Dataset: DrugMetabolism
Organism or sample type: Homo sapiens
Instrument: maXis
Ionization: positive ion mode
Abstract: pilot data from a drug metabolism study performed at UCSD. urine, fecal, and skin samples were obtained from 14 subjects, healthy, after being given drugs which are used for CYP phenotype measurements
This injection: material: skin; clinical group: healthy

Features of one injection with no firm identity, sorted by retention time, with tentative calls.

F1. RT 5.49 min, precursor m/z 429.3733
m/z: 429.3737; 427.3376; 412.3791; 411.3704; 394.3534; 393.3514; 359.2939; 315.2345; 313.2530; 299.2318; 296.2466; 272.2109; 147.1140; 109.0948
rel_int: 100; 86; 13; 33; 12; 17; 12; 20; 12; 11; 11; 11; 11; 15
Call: Composition C29H49O2+; not identified further. This scan alone may not settle the call.

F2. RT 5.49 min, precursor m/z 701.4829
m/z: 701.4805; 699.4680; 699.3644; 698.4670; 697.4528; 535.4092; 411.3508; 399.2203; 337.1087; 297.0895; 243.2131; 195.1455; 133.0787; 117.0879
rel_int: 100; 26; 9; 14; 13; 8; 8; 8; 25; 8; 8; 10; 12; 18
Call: Ion formula probably C36H70NaO11+. This scan alone may not settle the call.

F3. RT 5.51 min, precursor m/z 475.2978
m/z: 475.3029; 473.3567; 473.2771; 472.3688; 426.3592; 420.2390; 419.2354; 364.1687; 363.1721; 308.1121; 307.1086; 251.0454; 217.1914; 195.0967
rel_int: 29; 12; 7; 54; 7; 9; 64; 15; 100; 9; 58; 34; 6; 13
annotation: -; -; -; -; -; -; C24H36O4P+ loss of C4H8; -; C20H28O4P+ loss of C8H16; -; C16H20O4P+ loss of C12H24; -; -; -
Call: [M+H]+ of C28H43O4P; best candidate, uncertain: bis(2,4-ditert-butylphenyl) hydrogen phosphate, CC(C)(C)c1ccc(OP(=O)(O)Oc2ccc(C(C)(C)C)cc2C(C)(C)C)c(C(C)(C)C)c1. (p = 0.55).
Candidates for C28H43O4P [M+H]+, with the chance of each: bis(2,4-ditert-butylphenyl) hydrogen phosphate, CC(C)(C)c1ccc(OP(=O)(O)Oc2ccc(C(C)(C)C)cc2C(C)(C)C)c(C(C)(C)C)c1 (55%) | bis(3,5-ditert-butylphenyl) hydrogen phosphate, CC(C)(C)c1cc(OP(=O)(O)Oc2cc(C(C)(C)C)cc(C(C)(C)C)c2)cc(C(C)(C)C)c1 (4%) | something else (41%)

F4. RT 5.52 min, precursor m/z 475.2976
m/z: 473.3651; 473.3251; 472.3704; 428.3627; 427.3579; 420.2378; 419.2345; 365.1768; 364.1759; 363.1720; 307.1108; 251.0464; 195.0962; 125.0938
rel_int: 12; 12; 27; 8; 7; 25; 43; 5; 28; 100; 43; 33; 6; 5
annotation: -; -; -; -; -; -; C24H36O4P+ loss of C4H8; -; -; C20H28O4P+ loss of C8H16; C16H20O4P+ loss of C12H24; -; -; C8H13O+
Call: [M+H]+ of C28H43O4P; best candidate, uncertain: bis(2,4-ditert-butylphenyl) hydrogen phosphate, CC(C)(C)c1ccc(OP(=O)(O)Oc2ccc(C(C)(C)C)cc2C(C)(C)C)c(C(C)(C)C)c1. (p = 0.55).
Candidates for C28H43O4P [M+H]+, with the chance of each: bis(2,4-ditert-butylphenyl) hydrogen phosphate, CC(C)(C)c1ccc(OP(=O)(O)Oc2ccc(C(C)(C)C)cc2C(C)(C)C)c(C(C)(C)C)c1 (55%) | bis(3,5-ditert-butylphenyl) hydrogen phosphate, CC(C)(C)c1cc(OP(=O)(O)Oc2cc(C(C)(C)C)cc(C(C)(C)C)c2)cc(C(C)(C)C)c1 (4%) | something else (41%)

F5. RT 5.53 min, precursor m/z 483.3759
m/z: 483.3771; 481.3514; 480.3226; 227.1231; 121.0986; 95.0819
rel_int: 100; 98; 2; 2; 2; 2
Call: Ion formula probably C30H52NaO3+. This scan alone may not settle the call.

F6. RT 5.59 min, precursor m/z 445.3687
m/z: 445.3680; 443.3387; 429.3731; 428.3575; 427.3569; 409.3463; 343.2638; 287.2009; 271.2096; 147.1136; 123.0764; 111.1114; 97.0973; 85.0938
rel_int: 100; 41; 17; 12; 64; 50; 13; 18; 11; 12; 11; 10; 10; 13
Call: Ion formula probably C29H49O3+.

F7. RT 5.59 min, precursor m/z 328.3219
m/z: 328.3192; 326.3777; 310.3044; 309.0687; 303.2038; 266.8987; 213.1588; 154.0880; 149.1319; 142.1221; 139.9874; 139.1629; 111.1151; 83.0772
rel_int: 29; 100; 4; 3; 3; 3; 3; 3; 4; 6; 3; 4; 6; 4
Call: Ion formula probably C20H42NO2+. Much of the strong signal is not assigned to this ion.

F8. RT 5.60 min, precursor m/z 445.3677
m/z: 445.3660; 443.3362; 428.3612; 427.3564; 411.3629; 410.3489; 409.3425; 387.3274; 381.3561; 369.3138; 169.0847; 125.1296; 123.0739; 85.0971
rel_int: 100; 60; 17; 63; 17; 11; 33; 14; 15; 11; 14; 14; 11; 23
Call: Ion formula probably C29H49O3+.

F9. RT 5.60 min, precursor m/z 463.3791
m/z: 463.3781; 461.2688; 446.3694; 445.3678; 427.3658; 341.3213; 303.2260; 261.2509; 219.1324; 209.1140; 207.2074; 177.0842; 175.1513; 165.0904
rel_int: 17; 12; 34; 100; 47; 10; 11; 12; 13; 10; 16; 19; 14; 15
annotation: precursor; -; -; C29H49O3+ loss of H2O; -; C25H41+ loss of C4H10O4; -; -; -; -; -; -; -; C10H13O2+
Call: Ion formula probably C29H51O4+. (p = 0.61)

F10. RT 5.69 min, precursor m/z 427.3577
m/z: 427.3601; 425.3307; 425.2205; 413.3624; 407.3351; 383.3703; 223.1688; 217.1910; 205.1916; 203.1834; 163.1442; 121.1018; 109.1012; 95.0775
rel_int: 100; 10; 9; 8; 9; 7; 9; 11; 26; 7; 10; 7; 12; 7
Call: Ion formula probably C29H47O2+.

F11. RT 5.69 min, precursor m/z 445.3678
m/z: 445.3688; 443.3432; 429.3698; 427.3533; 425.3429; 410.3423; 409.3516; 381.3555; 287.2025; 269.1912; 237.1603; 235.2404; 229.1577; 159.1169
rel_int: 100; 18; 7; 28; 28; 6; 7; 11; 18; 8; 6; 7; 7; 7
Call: Ion formula probably C29H49O3+.

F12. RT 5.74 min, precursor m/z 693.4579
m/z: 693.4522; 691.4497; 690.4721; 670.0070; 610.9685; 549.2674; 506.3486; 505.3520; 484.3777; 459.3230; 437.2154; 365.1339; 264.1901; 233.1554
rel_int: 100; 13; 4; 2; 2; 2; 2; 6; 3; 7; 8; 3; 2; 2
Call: Composition C37H66NaO10+; not identified further. Another ion of the same compound would help confirm this.

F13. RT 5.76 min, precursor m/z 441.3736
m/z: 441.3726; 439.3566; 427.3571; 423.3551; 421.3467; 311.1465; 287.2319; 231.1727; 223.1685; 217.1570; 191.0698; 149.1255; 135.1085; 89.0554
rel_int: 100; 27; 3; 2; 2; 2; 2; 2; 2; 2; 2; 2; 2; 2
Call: Ion formula probably C30H49O2+.

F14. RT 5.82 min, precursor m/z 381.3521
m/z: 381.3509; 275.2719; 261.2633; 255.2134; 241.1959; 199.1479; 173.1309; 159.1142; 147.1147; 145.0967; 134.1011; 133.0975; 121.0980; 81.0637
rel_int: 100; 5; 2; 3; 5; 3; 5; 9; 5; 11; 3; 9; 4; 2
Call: Composition C28H45+; not identified further.

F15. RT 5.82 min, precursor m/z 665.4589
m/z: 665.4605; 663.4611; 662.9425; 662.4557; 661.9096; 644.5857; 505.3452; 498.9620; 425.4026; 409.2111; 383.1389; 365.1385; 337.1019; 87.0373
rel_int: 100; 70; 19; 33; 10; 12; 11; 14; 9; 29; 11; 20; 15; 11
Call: Ion formula probably C36H66NaO9+. Another ion of the same compound would help confirm this.

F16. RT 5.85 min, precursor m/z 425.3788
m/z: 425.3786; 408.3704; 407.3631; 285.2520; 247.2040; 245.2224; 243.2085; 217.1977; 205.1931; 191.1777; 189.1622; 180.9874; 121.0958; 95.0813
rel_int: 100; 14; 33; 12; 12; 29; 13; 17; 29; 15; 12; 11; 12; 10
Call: Composition C30H49O+; not identified further.

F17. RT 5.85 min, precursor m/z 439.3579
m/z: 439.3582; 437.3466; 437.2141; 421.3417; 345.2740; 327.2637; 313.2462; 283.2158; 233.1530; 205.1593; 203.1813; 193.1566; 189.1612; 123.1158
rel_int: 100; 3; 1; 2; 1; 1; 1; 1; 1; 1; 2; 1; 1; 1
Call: Ion formula probably C30H47O2+.

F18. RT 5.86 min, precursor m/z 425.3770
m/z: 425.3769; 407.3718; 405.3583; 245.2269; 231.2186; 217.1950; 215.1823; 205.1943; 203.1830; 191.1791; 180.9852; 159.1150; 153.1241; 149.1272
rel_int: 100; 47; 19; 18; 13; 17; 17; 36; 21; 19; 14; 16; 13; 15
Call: Composition C30H49O+; not identified further.

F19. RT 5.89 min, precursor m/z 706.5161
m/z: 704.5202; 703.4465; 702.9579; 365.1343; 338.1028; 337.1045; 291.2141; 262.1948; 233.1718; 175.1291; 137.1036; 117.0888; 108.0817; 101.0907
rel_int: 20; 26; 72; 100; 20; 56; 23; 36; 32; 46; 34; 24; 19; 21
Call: Ion formula probably C41H73NO6P+. Another ion of the same compound would help confirm this.

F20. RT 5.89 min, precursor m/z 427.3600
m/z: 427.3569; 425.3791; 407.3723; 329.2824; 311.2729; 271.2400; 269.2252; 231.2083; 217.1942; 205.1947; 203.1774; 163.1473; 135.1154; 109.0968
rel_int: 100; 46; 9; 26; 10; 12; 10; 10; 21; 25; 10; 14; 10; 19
annotation: precursor; -; -; C23H37O+ loss of C6H10O; C23H35+ loss of C6H12O2; C20H31+ loss of C9H16O2; C20H29+ loss of C9H18O2; C17H27+ loss of C12H20O2; C16H25+; C15H25+; C15H23+; C12H19+; C10H15+; -
Call: Ion formula probably C29H47O2+. This scan alone may not settle the call. (p = 0.78)

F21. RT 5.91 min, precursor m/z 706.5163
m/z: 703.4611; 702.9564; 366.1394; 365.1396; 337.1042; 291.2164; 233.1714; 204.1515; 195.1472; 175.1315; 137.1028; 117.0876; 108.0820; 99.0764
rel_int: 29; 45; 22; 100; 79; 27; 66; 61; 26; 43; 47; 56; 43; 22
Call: Ion formula probably C41H73NO6P+. Another ion of the same compound would help confirm this.

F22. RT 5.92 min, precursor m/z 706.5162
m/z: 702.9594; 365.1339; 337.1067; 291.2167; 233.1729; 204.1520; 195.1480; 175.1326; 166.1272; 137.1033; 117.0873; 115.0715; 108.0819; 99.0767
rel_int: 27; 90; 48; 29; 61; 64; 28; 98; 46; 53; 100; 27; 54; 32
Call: Ion formula probably C41H73NO6P+. Another ion of the same compound would help confirm this.

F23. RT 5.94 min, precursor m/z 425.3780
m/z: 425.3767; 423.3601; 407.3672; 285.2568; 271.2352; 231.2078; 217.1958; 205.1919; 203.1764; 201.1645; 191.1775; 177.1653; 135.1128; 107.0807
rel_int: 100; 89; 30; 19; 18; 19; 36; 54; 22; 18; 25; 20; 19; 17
annotation: precursor; -; C30H47+ loss of H2O; C21H33+ loss of C9H16O; -; C17H27+ loss of C13H22O; C16H25+; C15H25+; C15H23+; C15H21+; C14H23+; -; -; -
Call: Composition C30H49O+; not identified further. Class: Prenol lipids. (p = 0.99).
Candidates, with the chance of each: Protopanaxadiol, CC(C)=CCCC(C)(O)C1CCC2(C)C1C(O)CC1C3(C)CCC(O)C(C)(C)C3CCC12C as [M+H-2H2O]+ (10%) | Betulin, C=C(C)C1CCC2(CO)CCC3(C)C(CCC4C5(C)CCC(O)C(C)(C)C5CCC43C)C12 as [M+H-H2O]+ (7%) | something else (83%)

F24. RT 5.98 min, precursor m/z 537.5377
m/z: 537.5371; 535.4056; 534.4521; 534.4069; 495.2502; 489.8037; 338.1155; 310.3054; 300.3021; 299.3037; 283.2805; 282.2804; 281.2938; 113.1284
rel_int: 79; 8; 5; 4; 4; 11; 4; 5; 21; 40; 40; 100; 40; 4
annotation: precursor; -; -; -; -; -; -; -; -; C18H39N2O+; -; C18H36NO+; C18H37N2+; -
Call: [M+H]+ of C34H68N2O2; a weak lead is N-[2-(hexadecanoylamino)ethyl]hexadecanamide, CCCCCCCCCCCCCCCC(=O)NCCNC(=O)CCCCCCCCCCCCCCC or something close to it. Class: Fatty Acyls. This scan alone may not settle the call. (p = 0.62).
Candidates for C34H68N2O2 [M+H]+, with the chance of each: N-[2-(hexadecanoylamino)ethyl]hexadecanamide, CCCCCCCCCCCCCCCC(=O)NCCNC(=O)CCCCCCCCCCCCCCC (62%) | something else (38%)

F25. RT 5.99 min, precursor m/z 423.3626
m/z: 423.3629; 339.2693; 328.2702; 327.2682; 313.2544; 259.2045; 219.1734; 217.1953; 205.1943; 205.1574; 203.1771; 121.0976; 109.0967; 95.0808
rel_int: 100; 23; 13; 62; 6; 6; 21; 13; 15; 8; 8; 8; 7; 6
annotation: precursor; C24H35O+ loss of C6H12; -; C23H35O+ loss of C7H12; C22H33O+ loss of C8H14; C18H27O+ loss of C12H20; C15H23O+; C16H25+; C15H25+; C14H21O+; C15H23+; -; -; -
Call: Ion C30H47O+, likely [M+H]+ of C30H46O; structure open. (p = 0.85)

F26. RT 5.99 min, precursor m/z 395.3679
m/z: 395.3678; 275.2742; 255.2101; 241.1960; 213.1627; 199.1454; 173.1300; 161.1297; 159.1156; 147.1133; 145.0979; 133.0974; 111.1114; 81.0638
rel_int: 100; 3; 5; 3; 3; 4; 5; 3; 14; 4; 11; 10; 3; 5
annotation: precursor; C20H35+ loss of C9H12; C19H27+ loss of C10H20; C18H25+ loss of C11H22; C16H21+ loss of C13H26; C15H19+ loss of C14H28; C13H17+; -; C12H15+; -; -; -; -; -
Call: Ion formula probably C29H47+. This scan alone may not settle the call. (p = 0.81)

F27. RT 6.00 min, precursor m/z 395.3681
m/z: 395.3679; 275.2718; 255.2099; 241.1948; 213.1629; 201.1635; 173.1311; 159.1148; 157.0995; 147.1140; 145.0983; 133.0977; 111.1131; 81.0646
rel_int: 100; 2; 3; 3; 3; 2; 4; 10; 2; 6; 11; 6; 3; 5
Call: Ion formula probably C29H47+.

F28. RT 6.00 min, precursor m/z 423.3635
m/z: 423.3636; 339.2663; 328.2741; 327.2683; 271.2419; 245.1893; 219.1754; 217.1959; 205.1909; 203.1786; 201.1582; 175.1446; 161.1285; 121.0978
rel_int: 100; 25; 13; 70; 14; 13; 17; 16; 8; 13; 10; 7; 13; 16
annotation: precursor; C24H35O+ loss of C6H12; -; C23H35O+ loss of C7H12; C20H31+ loss of C10H16O; C17H25O+ loss of C13H22; C15H23O+; C16H25+; -; C15H23+; -; -; -; -
Call: Ion C30H47O+, likely [M+H]+ of C30H46O; structure open. (p = 0.83)

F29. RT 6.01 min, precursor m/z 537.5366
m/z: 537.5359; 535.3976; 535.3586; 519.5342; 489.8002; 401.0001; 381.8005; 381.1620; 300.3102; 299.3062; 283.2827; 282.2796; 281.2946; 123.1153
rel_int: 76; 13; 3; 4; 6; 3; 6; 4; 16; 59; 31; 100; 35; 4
annotation: precursor; -; -; -; -; -; -; -; -; C18H39N2O+; -; C18H36NO+; C18H37N2+; -
Call: [M+H]+ of C34H68N2O2; a weak lead is N-[2-(hexadecanoylamino)ethyl]hexadecanamide, CCCCCCCCCCCCCCCC(=O)NCCNC(=O)CCCCCCCCCCCCCCC or something close to it. Class: Fatty Acyls. (p = 0.65).
Candidates for C34H68N2O2 [M+H]+, with the chance of each: N-[2-(hexadecanoylamino)ethyl]hexadecanamide, CCCCCCCCCCCCCCCC(=O)NCCNC(=O)CCCCCCCCCCCCCCC (65%) | something else (35%)
